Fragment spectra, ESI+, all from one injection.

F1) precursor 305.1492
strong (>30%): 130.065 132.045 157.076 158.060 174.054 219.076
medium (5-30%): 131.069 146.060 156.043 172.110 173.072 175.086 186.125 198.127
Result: C16H21N2O4+; most likely C16H20N2O4 as [M+H]+. No structure assigned. tR 4.0 min.
Peak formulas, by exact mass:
130.065 = C9H8N+ (C7H13NO4 lost)
132.045 = C8H6NO+ (C8H15NO3 lost)
146.060 = C9H8NO+ (C7H13NO3 lost)
156.043 = C10H6NO+ (C6H15NO3 lost)
157.076 = C10H9N2+ (C6H12O4 lost)
158.060 = C10H8NO+ (C6H13NO3 lost)
173.072 = C10H9N2O+ (C6H12O3 lost)
174.054 = C10H8NO2+ (C6H13NO2 lost)
175.086 = C10H11N2O+ (C6H10O3 lost)
198.127 = C14H16N+ (C2H5NO4 lost)
219.076 = C11H11N2O3+ (C5H10O lost)

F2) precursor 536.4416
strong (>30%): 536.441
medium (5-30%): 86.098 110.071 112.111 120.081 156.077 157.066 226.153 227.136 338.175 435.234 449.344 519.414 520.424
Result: Best ion formula, uncertain: C31H58N3O4+. A better scan would help confirm this. tR 3.7 min.

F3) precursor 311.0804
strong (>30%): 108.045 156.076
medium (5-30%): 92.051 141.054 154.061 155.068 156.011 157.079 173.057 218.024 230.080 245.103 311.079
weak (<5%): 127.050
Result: [M+H]+ of C12H14N4O4S, probably Sulfadimethoxine, COc1cc(NS(=O)(=O)c2ccc(N)cc2)nc(OC)n1. tR 3.8 min.
Peak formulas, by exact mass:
92.051 = C6H6N+ (piece *c1ccc(N)cc1)
108.045 = C6H6NO+
141.054 = C7H9O3+ (C5H6N4OS lost)
154.061 = C6H8N3O2+ (piece *Nc1cc(OC)nc(OC)n1)
156.011 = C6H6NO2S+ (piece *S(=O)(=O)c1ccc(N)cc1)
156.076 = C6H10N3O2+ (piece *Nc1cc(OC)nc(OC)n1)
218.024 = C6H8N3O4S+ (piece *S(=O)(=O)Nc1cc(OC)nc(OC)n1)
245.103 = C12H13N4O2+ (H2O2S lost)
311.079 = C12H15N4O4S+ (precursor)
Chance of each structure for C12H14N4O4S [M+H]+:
0.78 Sulfadimethoxine, COc1cc(NS(=O)(=O)c2ccc(N)cc2)nc(OC)n1
0.09 sulphamoprine, COc1cc(OC)nc(NS(=O)(=O)c2ccc(N)cc2)n1
0.05 Sulfadoxine, COc1ncnc(NS(=O)(=O)c2ccc(N)cc2)c1OC
0.08 none of these

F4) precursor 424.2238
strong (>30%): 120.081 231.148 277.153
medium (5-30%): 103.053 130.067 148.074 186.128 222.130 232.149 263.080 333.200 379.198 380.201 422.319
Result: C24H30N3O4+; most likely C24H29N3O4 as [M+H]+. No structure assigned. Class: Carboxylic acids and derivatives. A better scan would help confirm this. tR 5.4 min.
Peak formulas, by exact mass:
103.053 = C8H7+
120.081 = C8H10N+
148.074 = C9H10NO+
186.128 = C13H16N+
231.148 = C14H19N2O+ (C10H11NO3 lost)
263.080 = C16H11N2O2+ (C8H19NO2 lost)
277.153 = C15H21N2O3+ (C9H9NO lost)
379.198 = C23H27N2O3+ (CH3NO lost)

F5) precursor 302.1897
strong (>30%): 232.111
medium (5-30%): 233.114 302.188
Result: Best ion formula, uncertain: C22H24N+. A better scan would help confirm this. tR 5.1 min.
Peak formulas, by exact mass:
232.111 = C17H14N+ (C5H10 lost)
302.188 = C22H24N+ (precursor)

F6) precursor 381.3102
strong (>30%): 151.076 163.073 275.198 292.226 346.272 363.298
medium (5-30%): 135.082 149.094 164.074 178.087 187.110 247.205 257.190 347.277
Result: Best ion formula, uncertain: C22H41N2O3+. tR 5.1 min.
Peak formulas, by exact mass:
151.076 = C9H11O2+
178.087 = C10H12NO2+
247.205 = C17H27O+ (C5H14N2O2 lost)
292.226 = C18H30NO2+ (C4H11NO lost)
346.272 = C22H36NO2+ (H2O + NH3 lost)
363.298 = C22H39N2O2+ (H2O lost)

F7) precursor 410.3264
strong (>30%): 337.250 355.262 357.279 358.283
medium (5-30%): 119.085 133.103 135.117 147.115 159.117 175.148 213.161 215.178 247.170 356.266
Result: Likely Deoxycholic acid, CC(CCC(=O)O)C1CCC2C3CCC4CC(O)CCC4(C)C3CC(O)C12C or a close isomer (C24H40O4, [M+NH4]+). Much of the strong signal is not assigned to this ion. tR 6.0 min.

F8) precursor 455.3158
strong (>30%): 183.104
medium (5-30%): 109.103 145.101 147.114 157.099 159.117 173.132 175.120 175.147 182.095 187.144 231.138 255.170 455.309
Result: Best ion formula, uncertain: C29H43O4+. This ion alone may not settle the call. Much of the strong signal is not assigned to this ion. tR 5.3 min.

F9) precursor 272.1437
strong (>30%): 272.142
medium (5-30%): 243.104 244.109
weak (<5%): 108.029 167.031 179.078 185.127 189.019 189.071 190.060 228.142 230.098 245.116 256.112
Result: Ion formula C20H18N+; adduct and structure open. A better scan would help confirm this. tR 4.2 min.

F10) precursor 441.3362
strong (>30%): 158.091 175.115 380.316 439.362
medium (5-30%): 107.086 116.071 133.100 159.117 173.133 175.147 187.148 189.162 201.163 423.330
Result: Ion formula C29H45O3+; adduct and structure open. Much of the strong signal is not assigned to this ion. tR 6.3 min.

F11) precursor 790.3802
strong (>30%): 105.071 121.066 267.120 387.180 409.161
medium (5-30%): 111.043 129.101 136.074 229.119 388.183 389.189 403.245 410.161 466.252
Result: Best ion formula, uncertain: C44H56NO12+. This ion alone may not settle the call. tR 5.3 min.
Peak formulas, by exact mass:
105.071 = C8H9+
111.043 = C6H7O2+
136.074 = C8H10NO+
387.180 = C22H27O6+
389.189 = C29H25O+
403.245 = C24H35O5+

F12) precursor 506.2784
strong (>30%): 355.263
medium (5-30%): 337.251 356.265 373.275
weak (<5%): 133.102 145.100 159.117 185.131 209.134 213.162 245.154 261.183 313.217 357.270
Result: Ion formula C24H44NO8S+; adduct and structure open. A better scan would help confirm this. tR 4.6 min.

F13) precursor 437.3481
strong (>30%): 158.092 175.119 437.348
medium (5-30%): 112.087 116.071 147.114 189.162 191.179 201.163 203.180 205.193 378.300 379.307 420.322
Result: Probably FA 18:2 amide of arginine, C24H44N4O3, as [M+H]+. tR 6.0 min.
Peak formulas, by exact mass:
112.087 = C5H10N3+
116.071 = C5H10NO2+
158.092 = C6H12N3O2+
175.119 = C6H15N4O2+
189.162 = C14H21+
191.179 = C14H23+
201.163 = C15H21+
203.180 = C15H23+
205.193 = C15H25+
378.300 = C23H40NO3+ (CH5N3 lost)
379.307 = C21H39N4O2+ (C3H6O lost)
420.322 = C24H42N3O3+ (NH3 lost)
437.348 = C24H45N4O3+ (precursor)

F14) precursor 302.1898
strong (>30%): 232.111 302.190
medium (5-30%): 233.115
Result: Best ion formula, uncertain: C22H24N+. tR 5.2 min.
Peak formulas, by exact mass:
232.111 = C17H14N+ (C5H10 lost)
302.190 = C22H24N+ (precursor)
Chance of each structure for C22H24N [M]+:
0.11 CCCCC[n+]1ccc(-c2ccccc2)cc1-c1ccccc1 (in silico)
0.89 none of these

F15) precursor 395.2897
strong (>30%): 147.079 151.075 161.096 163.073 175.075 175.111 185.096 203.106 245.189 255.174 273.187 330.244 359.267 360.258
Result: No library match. Ranked ion formulas (unconfirmed): C22H39N2O4+ (80% of fragment height). Top candidate: [M+H]+ of C22H38N2O4. Under C22H39N2O4+: peaks explained: 359.267 C22H35N2O2+, 330.244 C21H32NO2+, 245.189 C17H25O+, 203.106 C13H15O2+, 185.096 C13H13O+, 175.111 C12H15O+, 175.075 C11H11O2+, 161.096 C11H13O+, 151.075 C9H11O2+, 147.079 C10H11O+. Neutral losses: 2 H2O to 359.267. tR 4.7 min.

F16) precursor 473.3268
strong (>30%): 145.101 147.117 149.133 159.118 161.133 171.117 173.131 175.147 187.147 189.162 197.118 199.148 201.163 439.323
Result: C29H45O5+; most likely C29H44O5 as [M+H]+. No structure assigned. tR 5.7 min.
Peak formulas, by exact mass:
145.101 = C11H13+
147.117 = C11H15+
149.133 = C11H17+
159.118 = C12H15+
161.133 = C12H17+
171.117 = C13H15+
173.131 = C13H17+
175.147 = C13H19+
187.147 = C14H19+
189.162 = C14H21+
197.118 = C11H17O3+
199.148 = C15H19+
201.163 = C15H21+

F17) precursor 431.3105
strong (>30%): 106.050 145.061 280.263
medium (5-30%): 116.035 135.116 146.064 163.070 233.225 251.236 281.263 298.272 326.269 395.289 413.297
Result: [M+H]+ of C22H42N2O6; a weak lead is N-3-hydroxy-13-methyl-hexadecanoyl glycyl-serine, CC(C)CCCCCCCCCCCC(O)CC(=O)NCC(=O)NC(CO)C(=O)O or something close to it. tR 6.5 min.
Peak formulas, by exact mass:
106.050 = C3H8NO3+
116.035 = C4H6NO3+
135.116 = C10H15+
145.061 = C5H9N2O3+
163.070 = C5H11N2O4+
233.225 = C17H29+ (C5H14N2O6 lost)
251.236 = C17H31O+ (C5H12N2O5 lost)
280.263 = C18H34NO+ (C4H9NO5 lost)
298.272 = C18H36NO2+ (C4H7NO4 lost)
326.269 = C19H36NO3+ (C3H7NO3 lost)
395.289 = C22H39N2O4+ (2 H2O lost)
413.297 = C22H41N2O5+ (H2O lost)
Chance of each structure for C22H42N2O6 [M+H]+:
0.64 N-3-hydroxy-13-methyl-hexadecanoyl glycyl-serine, CC(C)CCCCCCCCCCCC(O)CC(=O)NCC(=O)NC(CO)C(=O)O
0.04 CCCCCCCCCCCCCCC(O)CC(=O)NCC(=O)NC(CO)C(=O)O (in silico)
0.32 none of these

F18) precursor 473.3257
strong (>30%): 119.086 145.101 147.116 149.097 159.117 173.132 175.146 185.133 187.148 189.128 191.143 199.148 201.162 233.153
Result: C29H45O5+; most likely C29H44O5 as [M+H]+. No structure assigned. tR 5.2 min.
Peak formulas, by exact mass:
119.086 = C9H11+
145.101 = C11H13+
147.116 = C11H15+
149.097 = C10H13O+
159.117 = C12H15+
173.132 = C13H17+
185.133 = C14H17+
187.148 = C14H19+
189.128 = C13H17O+
191.143 = C13H19O+
199.148 = C15H19+
201.162 = C15H21+
233.153 = C15H21O2+

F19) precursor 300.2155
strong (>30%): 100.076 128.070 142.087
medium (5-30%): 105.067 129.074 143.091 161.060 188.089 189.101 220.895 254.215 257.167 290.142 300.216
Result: Best ion formula, uncertain: C16H30NO4+. tR 4.5 min.
Peak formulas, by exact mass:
100.076 = C5H10NO+
128.070 = C6H10NO2+ (C10H20O2 lost)
142.087 = C7H12NO2+ (C9H18O2 lost)
161.060 = C10H9O2+ (C6H21NO2 lost)
300.216 = C16H30NO4+ (precursor)

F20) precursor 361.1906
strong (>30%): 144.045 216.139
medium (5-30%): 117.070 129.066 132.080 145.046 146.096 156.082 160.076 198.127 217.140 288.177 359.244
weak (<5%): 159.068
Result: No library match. Formula: undetermined. Low-mass fragments fit 156.082 C11H10N+, 132.080 C9H10N+, 117.070 C9H9+. tR 5.8 min.

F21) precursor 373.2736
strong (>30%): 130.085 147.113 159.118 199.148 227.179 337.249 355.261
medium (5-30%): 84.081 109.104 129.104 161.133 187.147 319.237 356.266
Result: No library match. Formula: undetermined. Neutral losses: H2O to 355.261. Low-mass fragments fit 161.133 C12H17+, 84.081 C5H10N+. Possible markers: 84.081 (lysine or pipecolate immonium). tR 5.8 min.

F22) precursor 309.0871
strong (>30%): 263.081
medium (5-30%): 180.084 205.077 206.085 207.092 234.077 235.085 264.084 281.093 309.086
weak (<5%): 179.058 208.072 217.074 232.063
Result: [M+H]+ of C17H12N2O4, probably Flazin, O=C(O)c1cc2c([nH]c3ccccc32)c(-c2ccc(CO)o2)n1. tR 4.1 min.
Peak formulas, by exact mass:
205.077 = C14H9N2+ (C3H4O4 lost)
207.092 = C14H11N2+ (C3H2O4 lost)
235.085 = C15H11N2O+ (C2H2O3 lost)
263.081 = C16H11N2O2+ (CH2O2 lost)
281.093 = C16H13N2O3+ (CO lost)
309.086 = C17H13N2O4+ (precursor)
Chance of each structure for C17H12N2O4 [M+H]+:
0.79 Flazin, O=C(O)c1cc2c([nH]c3ccccc32)c(-c2ccc(CO)o2)n1
0.21 none of these

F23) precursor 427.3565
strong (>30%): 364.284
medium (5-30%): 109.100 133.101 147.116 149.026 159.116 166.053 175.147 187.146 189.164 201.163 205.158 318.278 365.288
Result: Ion formula C29H47O2+; adduct and structure open. A better scan would help confirm this. Much of the strong signal is not assigned to this ion. tR 6.7 min.

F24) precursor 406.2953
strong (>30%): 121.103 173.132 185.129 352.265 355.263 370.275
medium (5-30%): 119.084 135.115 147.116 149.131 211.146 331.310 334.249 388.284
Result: Best ion formula, uncertain: C24H40NO4+. tR 5.8 min.
Peak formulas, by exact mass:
119.084 = C9H11+
147.116 = C11H15+
149.131 = C11H17+
173.132 = C13H17+
352.265 = C24H34NO+ (3 H2O lost)
370.275 = C24H36NO2+ (2 H2O lost)
388.284 = C24H38NO3+ (H2O lost)
Chance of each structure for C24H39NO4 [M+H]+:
0.10 CC(CCC(=O)O)C1CCC2C3CCC4CC(O)CCC4(C)C3CC(=O)NC12C
0.07 CC(CCC(=O)O)C1CCC2C3C(=NO)CC4CC(O)CCC4(C)C3CCC12C
0.04 CC(CCC(=O)O)C1CCC2C3NC(=O)CC4CC(O)CCC4(C)C3CCC12C
0.79 none of these

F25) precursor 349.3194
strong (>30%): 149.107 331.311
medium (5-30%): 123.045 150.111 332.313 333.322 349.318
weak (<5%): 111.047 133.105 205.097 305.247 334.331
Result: C22H41N2O+; most likely C22H40N2O as [M+H]+. No structure assigned. A better scan would help confirm this. tR 6.5 min.
Peak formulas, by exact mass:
149.107 = C9H13N2+
331.311 = C22H39N2+ (H2O lost)
349.318 = C22H41N2O+ (precursor)

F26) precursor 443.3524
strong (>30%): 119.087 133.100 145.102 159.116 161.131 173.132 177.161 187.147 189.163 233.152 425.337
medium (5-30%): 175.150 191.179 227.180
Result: C29H47O3+; most likely C29H46O3 as [M+H]+. No structure assigned. tR 6.1 min.
Peak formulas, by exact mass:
133.100 = C10H13+
145.102 = C11H13+
159.116 = C12H15+
161.131 = C12H17+
173.132 = C13H17+
187.147 = C14H19+
189.163 = C14H21+
191.179 = C14H23+
227.180 = C17H23+
233.152 = C15H21O2+

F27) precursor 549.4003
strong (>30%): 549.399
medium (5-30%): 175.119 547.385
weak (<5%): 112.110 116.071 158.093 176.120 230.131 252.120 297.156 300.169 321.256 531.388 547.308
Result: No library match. Formula: undetermined. Neutral losses: H2O to 531.388. Low-mass fragments fit 116.071 C5H10NO2+. tR 4.4 min.

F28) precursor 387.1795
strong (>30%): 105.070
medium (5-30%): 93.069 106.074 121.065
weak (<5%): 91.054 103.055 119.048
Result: Tentatively Cc1ccc(C2OC3COC(c4ccc(C)cc4)OC3C(C(O)CO)O2)cc1 (C22H26O6, [M+H]+). tR 5.3 min.
Peak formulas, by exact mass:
93.069 = C7H9+
103.055 = C8H7+
105.070 = C8H9+
119.048 = C8H7O+
121.065 = C8H9O+
Chance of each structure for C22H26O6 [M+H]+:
0.51 Cc1ccc(C2OC3COC(c4ccc(C)cc4)OC3C(C(O)CO)O2)cc1
0.05 Cc1ccc(C2OCC(C3OC(c4ccc(C)cc4)OC3C(O)CO)O2)cc1
0.04 Cc1ccc(C2OCC(C(O)C(O)C3COC(c4ccc(C)cc4)O3)O2)cc1
0.40 none of these

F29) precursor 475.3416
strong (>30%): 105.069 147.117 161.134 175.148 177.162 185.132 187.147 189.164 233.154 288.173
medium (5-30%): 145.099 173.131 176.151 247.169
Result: Best ion formula, uncertain: C29H47O5+. tR 5.6 min.
Peak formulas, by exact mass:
105.069 = C8H9+
147.117 = C11H15+
173.131 = C13H17+
175.148 = C13H19+
185.132 = C14H17+
187.147 = C14H19+
189.164 = C14H21+
233.154 = C15H21O2+
247.169 = C16H23O2+

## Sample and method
Species: Mus musculus
Instrument: impact
Run details: extract: methanol-water (1:1); method: C18 RP-UHPLC, Bruker Maxis Impact, positive ESI; health: healthy; material: caecum tissue
Data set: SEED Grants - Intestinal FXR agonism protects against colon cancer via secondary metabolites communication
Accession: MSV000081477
